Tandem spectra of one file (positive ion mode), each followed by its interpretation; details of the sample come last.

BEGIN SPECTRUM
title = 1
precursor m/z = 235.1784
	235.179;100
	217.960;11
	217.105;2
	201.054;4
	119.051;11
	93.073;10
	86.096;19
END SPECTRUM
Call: Best ion formula, uncertain: C14H23N2O+. This scan alone may not settle the call. Observed at 320 s.

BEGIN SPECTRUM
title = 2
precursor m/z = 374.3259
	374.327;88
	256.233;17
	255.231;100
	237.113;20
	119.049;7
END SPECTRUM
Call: Tentatively bis(2-hydroxyethyl)-methyl-(2-tetradecanoyloxyethyl)azanium, CCCCCCCCCCCCCC(=O)OCC[N+](C)(CCO)CCO or a related isomer (C21H44NO4, [M]+). Confidence 0.57. Observed at 331 s.
Structure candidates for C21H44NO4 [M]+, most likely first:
  57% bis(2-hydroxyethyl)-methyl-(2-tetradecanoyloxyethyl)azanium, CCCCCCCCCCCCCC(=O)OCC[N+](C)(CCO)CCO
  43% not listed
Assigned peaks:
  m/z 119.049 C8H7O+
  m/z 255.231 C16H31O2+
  m/z 374.327 precursor

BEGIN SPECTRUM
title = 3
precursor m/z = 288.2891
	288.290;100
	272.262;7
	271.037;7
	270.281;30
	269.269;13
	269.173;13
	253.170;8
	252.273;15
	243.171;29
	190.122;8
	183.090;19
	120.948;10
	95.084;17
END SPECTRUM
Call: Ion C17H38NO2+, likely [M+H]+ of C17H37NO2; structure open. Observed at 324 s.

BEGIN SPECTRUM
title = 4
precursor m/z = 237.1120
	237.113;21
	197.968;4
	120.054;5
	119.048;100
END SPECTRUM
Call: The ion is C13H17O4+. This scan alone may not settle the call. Confidence 0.97. Observed at 330 s.
Assigned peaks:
  m/z 119.048 C8H7O+
  m/z 237.113 precursor

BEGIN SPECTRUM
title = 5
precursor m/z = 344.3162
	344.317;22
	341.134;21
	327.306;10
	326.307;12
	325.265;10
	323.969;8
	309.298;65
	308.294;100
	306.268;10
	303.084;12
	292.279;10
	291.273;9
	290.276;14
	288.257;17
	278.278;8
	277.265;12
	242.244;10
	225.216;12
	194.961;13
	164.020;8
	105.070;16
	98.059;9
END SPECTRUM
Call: Ion C20H42NO3+, likely [M+H]+ of C20H41NO3; structure open. Much of the strong signal is not assigned to this ion. Observed at 326 s.

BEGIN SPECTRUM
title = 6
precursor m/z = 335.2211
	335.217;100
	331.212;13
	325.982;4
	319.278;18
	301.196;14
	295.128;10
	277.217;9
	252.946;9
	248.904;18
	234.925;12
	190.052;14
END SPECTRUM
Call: Best ion formula, uncertain: C18H32NaO4+. This scan alone may not settle the call. Observed at 321 s.

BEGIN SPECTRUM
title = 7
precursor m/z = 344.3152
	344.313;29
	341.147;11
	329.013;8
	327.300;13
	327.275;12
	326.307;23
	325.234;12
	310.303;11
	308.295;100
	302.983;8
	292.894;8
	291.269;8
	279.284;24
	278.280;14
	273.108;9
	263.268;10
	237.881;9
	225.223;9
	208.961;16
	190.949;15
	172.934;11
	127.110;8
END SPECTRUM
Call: Ion C20H42NO3+, likely [M+H]+ of C20H41NO3; structure open. Observed at 324 s.

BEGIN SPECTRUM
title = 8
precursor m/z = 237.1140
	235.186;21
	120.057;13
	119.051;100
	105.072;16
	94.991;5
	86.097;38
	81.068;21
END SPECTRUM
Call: Precursor loses C5H8O4 to 105.072. Candidate ion formulas, none certain: C13H18ClN2+ (54% of fragment height). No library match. Observed at 332 s.

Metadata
Sample origin: Homo sapiens
Acquired on: maXis
Study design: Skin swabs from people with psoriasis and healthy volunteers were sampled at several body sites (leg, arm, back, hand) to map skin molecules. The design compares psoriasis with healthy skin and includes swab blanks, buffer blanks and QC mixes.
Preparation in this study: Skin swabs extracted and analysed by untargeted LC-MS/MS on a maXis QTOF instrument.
Clinical group: psoriasis
Material: skin swab
Data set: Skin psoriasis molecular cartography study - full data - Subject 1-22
Keywords: Skin, Psoriasis
Repository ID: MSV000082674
